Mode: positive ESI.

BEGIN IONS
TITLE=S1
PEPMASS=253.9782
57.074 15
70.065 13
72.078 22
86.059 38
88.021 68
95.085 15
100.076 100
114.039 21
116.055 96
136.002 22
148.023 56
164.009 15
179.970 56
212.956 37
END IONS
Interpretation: No annotation. The spectrum may be mixed. Retention 0.5 min.

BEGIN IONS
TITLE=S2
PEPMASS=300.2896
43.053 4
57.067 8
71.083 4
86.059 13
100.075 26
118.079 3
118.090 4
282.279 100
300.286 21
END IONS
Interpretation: Precursor loses H2O to 282.279. Peaks explained: 282.279 C18H36NO+, 100.075 C5H10NO+, 86.059 C4H8NO+, 43.053 C3H7+. Tentatively the lipid SPB 18:1;O2 (C18H37NO2, [M+H]+). Confidence 0.56. Retention 0.5 min.

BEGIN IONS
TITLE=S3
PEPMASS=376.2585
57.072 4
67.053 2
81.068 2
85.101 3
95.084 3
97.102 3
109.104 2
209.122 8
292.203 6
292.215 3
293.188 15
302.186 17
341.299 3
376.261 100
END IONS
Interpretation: Main product ions: 302.186 C17H24N3O2+, 292.203 C16H26N3O2+, 97.102 C7H13+, 85.101 C6H13+, 67.053 C5H7+. [M+H]+ of C21H33N3O3; best candidate, uncertain: CC(C)(C)C(=O)Nc1cc(NC(=O)C(C)(C)C)cc(NC(=O)C(C)(C)C)c1. Retention 0.6 min.

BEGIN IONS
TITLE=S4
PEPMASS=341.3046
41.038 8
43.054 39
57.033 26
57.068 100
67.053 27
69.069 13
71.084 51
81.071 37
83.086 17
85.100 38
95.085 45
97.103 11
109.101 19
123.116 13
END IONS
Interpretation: Fragments: 95.085 C7H11+, 71.084 C5H11+, 57.068 C4H9+. Tentatively the lipid MG 18:0 (C21H42O4, [M+H-H2O]+). Confidence 0.55. Retention 0.6 min.

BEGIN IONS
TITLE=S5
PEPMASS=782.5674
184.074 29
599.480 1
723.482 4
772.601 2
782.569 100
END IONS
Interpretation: Tentative composition C44H81NO8P+. Confidence 0.61. Retention 0.6 min.

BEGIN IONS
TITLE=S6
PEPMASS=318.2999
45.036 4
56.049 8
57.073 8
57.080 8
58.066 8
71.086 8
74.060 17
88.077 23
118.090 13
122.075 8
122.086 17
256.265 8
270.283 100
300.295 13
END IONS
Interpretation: By mass alone: 74.060 C3H8NO+, 71.086 C5H11+, 58.066 C3H8N+, 56.049 C3H6N+. Retention 0.6 min.

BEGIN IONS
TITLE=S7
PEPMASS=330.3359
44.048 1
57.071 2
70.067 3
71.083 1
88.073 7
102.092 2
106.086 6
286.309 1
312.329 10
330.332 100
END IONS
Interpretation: By mass alone: 106.086 C4H12NO2+, 102.092 C5H12NO+, 57.071 C4H9+, 44.048 C2H6N+. Retention 0.6 min.

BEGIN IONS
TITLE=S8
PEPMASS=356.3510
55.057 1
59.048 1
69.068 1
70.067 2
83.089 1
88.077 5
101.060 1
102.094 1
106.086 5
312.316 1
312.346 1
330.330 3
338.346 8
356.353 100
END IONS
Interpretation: Tentative composition C22H46NO2+. This ion alone may not settle the call. Retention 0.6 min.

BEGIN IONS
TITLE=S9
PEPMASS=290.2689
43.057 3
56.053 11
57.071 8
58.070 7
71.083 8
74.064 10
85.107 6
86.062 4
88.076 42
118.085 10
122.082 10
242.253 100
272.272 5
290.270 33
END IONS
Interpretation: The ion is C16H36NO3+. A better scan would help confirm this. Much of the strong signal is not assigned to this ion. Retention 0.6 min.

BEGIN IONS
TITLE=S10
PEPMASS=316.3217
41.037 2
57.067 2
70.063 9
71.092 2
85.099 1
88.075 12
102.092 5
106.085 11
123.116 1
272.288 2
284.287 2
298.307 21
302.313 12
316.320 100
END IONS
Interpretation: The ion is C19H42NO2+. A better scan would help confirm this. Retention 0.6 min.

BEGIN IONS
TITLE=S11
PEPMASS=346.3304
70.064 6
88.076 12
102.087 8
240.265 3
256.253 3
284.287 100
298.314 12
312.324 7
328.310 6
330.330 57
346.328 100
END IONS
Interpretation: The ion is C20H44NO3+. A better scan would help confirm this. Much of the strong signal is not assigned to this ion. Retention 0.6 min.

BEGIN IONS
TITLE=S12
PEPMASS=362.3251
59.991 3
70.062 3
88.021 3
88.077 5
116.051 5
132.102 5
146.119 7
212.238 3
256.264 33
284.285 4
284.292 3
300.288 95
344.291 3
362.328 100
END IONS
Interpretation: Fragments: 300.288 C18H38NO2+, 256.264 C16H34NO+, 132.102 C6H14NO2+. [M+H]+ of C20H43NO4; a weak lead is CCCCCCCCCCCCN(CCOCCO)CCOCCO or something close to it. Confidence 0.52. Retention 0.6 min.
Chance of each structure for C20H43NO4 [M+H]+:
CCCCCCCCCCCCN(CCOCCO)CCOCCO: 36%
something else: 64%

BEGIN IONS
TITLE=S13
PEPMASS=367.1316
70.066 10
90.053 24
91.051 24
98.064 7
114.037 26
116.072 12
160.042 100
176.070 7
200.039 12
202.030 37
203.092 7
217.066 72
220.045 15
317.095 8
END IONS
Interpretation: Fragment formulas: 160.042 C6H10NO2S+, 116.072 C5H10NO2+, 114.037 C5H8NS+, 91.051 C2H7N2O2+. [M+H]+ of C17H22N2O5S; a weak lead is COC(=O)C(NC(=O)Cc1ccccc1)C1NC(C(=O)O)C(C)(C)S1 or something close to it. Confidence 0.51. Retention 0.6 min.
Chance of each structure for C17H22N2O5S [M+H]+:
COC(=O)C(NC(=O)Cc1ccccc1)C1NC(C(=O)O)C(C)(C)S1: 34%
something else: 66%

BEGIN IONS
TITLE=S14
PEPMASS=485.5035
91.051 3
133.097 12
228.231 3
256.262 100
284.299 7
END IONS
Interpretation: Tentative formulas, best first: C30H65N2O2+ (score 0.76, explains 68%). The first would be C30H64N2O2 as [M+H]+. If C30H65N2O2+: main product ions: 256.262 C16H34NO+, 133.097 C5H13N2O2+. Retention 0.6 min.

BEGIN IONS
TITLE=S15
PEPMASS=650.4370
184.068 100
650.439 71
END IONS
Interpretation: Tentative composition C33H65NO9P+. Much of the strong signal is not assigned to this ion. Retention 0.6 min.

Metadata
Species: Homo sapiens
MS platform: ABI Sciex 6600 TripleTOF
Run details: material: Cultured cells; strain: PLC/PRF/5 (PLC) hepatocellular carcinoma cell line; genotype: wild type; chromatography: HILIC; ACQUITY UPLC BEH Amide (100 x 2.1mm,1.7um)
Title: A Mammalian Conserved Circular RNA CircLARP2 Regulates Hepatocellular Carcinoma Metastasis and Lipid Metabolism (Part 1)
